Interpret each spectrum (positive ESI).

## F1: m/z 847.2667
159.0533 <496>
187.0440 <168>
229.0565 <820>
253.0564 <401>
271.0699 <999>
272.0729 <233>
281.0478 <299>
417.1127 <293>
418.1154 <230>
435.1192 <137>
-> Best ion formula, uncertain: C40H40N8NaO12+. tR 1.2 min.

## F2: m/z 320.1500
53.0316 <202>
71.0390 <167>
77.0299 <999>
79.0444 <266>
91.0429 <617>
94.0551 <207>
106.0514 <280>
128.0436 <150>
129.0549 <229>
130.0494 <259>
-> Best ion formula, uncertain: C17H22NO5+. This scan alone may not settle the call. Some main peaks are unassigned, so the spectrum may be mixed. tR 1.4 min.

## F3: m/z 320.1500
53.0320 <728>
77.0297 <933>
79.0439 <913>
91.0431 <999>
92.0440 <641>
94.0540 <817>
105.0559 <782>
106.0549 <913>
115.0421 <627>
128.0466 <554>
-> Best ion formula, uncertain: C17H22NO5+. This scan alone may not settle the call. Some main peaks are unassigned, so the spectrum may be mixed. tR 1.3 min.

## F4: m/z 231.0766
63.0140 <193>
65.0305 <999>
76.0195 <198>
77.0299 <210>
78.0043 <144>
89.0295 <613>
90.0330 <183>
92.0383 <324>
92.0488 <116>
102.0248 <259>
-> Best ion formula, uncertain: C12H11N2O3+. This scan alone may not settle the call. Some main peaks are unassigned, so the spectrum may be mixed. tR 1.2 min.

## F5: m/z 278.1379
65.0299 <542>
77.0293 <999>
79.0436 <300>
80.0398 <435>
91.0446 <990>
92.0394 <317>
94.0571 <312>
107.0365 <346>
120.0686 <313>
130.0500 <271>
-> Composition C15H20NO4+; not identified further. This scan alone may not settle the call. Some main peaks are unassigned, so the spectrum may be mixed. tR 1.3 min.

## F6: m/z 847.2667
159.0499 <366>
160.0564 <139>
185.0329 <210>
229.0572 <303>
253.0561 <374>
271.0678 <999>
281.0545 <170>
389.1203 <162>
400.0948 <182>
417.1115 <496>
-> Best ion formula, uncertain: C40H40N8NaO12+. tR 1.2 min.

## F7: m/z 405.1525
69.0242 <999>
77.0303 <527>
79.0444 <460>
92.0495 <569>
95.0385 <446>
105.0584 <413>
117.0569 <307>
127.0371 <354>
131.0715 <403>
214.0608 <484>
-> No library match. Formula: undetermined. Fragments with one fitting formula: 92.0495 C6H6N+. tR 1.4 min.

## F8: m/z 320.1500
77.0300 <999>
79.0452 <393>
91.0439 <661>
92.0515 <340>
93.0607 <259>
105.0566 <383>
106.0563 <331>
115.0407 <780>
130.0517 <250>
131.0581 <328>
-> Best ion formula, uncertain: C17H22NO5+. This scan alone may not settle the call. Some main peaks are unassigned, so the spectrum may be mixed. tR 1.4 min.

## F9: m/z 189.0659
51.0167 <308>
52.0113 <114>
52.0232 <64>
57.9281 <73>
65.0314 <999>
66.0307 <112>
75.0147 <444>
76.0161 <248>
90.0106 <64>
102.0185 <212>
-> Composition C10H9N2O2+; not identified further. This scan alone may not settle the call. Some main peaks are unassigned, so the spectrum may be mixed. tR 1.4 min.

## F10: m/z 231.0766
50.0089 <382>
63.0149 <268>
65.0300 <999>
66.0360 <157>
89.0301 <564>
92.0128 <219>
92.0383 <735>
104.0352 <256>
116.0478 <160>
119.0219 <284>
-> Best ion formula, uncertain: C12H11N2O3+. This scan alone may not settle the call. Some main peaks are unassigned, so the spectrum may be mixed. tR 1.2 min.

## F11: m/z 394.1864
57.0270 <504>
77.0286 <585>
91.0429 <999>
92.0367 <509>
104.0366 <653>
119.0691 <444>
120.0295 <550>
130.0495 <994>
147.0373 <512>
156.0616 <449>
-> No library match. Formula: undetermined. Fragments with one fitting formula: 119.0691 C5H11O3+. tR 1.4 min.

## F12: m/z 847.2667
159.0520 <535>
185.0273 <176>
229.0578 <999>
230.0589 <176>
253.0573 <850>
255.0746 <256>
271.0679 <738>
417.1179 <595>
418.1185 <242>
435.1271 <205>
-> Best ion formula, uncertain: C40H40N8NaO12+. tR 1.2 min.

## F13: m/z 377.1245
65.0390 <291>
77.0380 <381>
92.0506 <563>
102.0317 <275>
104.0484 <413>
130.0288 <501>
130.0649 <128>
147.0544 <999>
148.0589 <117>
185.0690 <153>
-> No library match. Formula candidates: C18H22N2O5P+, score 0.19. Fragments with one fitting formula: 130.0649 C9H8N+, 65.0390 C5H5+. tR 1.5 min.

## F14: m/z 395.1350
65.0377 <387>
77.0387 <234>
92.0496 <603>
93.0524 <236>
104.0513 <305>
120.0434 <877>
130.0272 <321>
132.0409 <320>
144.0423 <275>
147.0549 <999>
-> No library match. Formula: undetermined. Fragments with one fitting formula: 92.0496 C6H6N+, 77.0387 C6H5+. tR 1.3 min.

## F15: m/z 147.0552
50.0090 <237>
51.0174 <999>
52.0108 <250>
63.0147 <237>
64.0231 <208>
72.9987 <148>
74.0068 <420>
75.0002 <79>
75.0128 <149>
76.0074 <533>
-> Composition C8H7N2O+; not identified further. This scan alone may not settle the call. Some main peaks are unassigned, so the spectrum may be mixed. tR 1.4 min.

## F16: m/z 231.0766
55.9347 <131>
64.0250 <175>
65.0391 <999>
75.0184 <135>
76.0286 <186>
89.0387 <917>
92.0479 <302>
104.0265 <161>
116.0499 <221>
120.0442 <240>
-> Best ion formula, uncertain: C12H11N2O3+. tR 1.2 min.
Peaks:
  65.0391: C5H5+ (C7H6N2O3 lost)
  89.0387: C7H5+ (C5H6N2O3 lost)
  92.0479: C6H6N+ (C6H5NO3 lost)
  116.0499: C8H6N+ (C4H5NO3 lost)
  120.0442: C7H6NO+ (C5H5NO2 lost)

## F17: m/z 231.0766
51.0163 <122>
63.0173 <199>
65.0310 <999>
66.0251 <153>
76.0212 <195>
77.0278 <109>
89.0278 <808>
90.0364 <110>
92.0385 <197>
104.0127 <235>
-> Best ion formula, uncertain: C12H11N2O3+. This scan alone may not settle the call. Some main peaks are unassigned, so the spectrum may be mixed. tR 1.2 min.

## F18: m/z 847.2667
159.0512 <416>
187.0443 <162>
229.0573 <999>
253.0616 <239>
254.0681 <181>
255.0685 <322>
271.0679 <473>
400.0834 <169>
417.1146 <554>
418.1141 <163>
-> Best ion formula, uncertain: C40H40N8NaO12+. tR 1.2 min.

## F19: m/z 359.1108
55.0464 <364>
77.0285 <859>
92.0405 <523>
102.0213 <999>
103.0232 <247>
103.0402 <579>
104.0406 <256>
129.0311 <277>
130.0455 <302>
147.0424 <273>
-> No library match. Formula: undetermined. tR 1.4 min.

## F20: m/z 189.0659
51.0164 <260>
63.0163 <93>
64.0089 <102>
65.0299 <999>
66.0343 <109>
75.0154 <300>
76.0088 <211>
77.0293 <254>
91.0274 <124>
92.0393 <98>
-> Composition C10H9N2O2+; not identified further. This scan alone may not settle the call. Some main peaks are unassigned, so the spectrum may be mixed. tR 1.4 min.

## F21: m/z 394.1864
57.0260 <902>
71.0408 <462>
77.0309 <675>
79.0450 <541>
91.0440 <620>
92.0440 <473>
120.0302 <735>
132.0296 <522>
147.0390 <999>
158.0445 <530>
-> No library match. Formula: undetermined. tR 1.3 min.

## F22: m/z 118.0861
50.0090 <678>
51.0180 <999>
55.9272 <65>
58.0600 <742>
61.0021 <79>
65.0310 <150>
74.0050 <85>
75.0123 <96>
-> Composition C5H12NO2+; not identified further. This scan alone may not settle the call. Some main peaks are unassigned, so the spectrum may be mixed. tR 1.1 min.

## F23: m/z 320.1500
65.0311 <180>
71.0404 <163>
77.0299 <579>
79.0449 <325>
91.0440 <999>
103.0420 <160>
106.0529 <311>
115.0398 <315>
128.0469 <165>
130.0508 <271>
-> Best ion formula, uncertain: C17H22NO5+. This scan alone may not settle the call. Some main peaks are unassigned, so the spectrum may be mixed. tR 1.3 min.

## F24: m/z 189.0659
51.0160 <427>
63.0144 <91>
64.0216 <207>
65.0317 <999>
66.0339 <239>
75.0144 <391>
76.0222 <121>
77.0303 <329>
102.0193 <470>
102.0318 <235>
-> Composition C10H9N2O2+; not identified further. This scan alone may not settle the call. Some main peaks are unassigned, so the spectrum may be mixed. tR 1.4 min.

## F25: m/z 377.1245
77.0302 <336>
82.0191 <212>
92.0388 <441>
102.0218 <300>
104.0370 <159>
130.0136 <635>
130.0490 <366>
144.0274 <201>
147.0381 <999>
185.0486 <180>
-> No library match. Formula candidates: C18H22N2O5P+, score 0.50. If right, neutral C18H21N2O5P, [M+H]+. tR 1.4 min.

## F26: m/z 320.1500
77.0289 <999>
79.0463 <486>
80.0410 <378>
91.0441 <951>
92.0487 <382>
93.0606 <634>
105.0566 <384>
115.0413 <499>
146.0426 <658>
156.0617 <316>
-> Best ion formula, uncertain: C17H22NO5+. This scan alone may not settle the call. Some main peaks are unassigned, so the spectrum may be mixed. tR 1.3 min.

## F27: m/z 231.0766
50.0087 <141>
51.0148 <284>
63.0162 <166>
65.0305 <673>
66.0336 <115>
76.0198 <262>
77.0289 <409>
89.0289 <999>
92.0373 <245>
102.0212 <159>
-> Best ion formula, uncertain: C12H11N2O3+. This scan alone may not settle the call. Some main peaks are unassigned, so the spectrum may be mixed. tR 1.2 min.

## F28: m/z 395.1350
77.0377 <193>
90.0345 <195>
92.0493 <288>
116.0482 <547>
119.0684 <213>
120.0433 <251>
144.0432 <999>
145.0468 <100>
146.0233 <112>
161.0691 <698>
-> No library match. Formula: undetermined. Fragments with one fitting formula: 119.0684 C5H11O3+, 92.0493 C6H6N+. tR 1.2 min.

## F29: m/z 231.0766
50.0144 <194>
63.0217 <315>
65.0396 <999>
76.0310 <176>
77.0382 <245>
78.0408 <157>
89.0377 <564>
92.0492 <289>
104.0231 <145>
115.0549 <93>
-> Best ion formula, uncertain: C12H11N2O3+. tR 1.2 min.
Peaks:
  63.0217: C5H3+ (C7H8N2O3 lost)
  65.0396: C5H5+ (C7H6N2O3 lost)
  77.0382: C6H5+ (C6H6N2O3 lost)
  89.0377: C7H5+ (C5H6N2O3 lost)
  92.0492: C6H6N+ (C6H5NO3 lost)
  115.0549: C9H7+ (C3H4N2O3 lost)

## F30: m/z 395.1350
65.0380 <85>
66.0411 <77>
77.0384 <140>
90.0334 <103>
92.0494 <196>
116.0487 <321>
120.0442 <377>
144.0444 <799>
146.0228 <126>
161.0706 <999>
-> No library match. Formula: undetermined. Fragments with one fitting formula: 92.0494 C6H6N+, 77.0384 C6H5+. tR 1.2 min.

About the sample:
Source: Antarctic bacteria
Instrument: Agilent QTOF
Sample metadata: medium: ES
Data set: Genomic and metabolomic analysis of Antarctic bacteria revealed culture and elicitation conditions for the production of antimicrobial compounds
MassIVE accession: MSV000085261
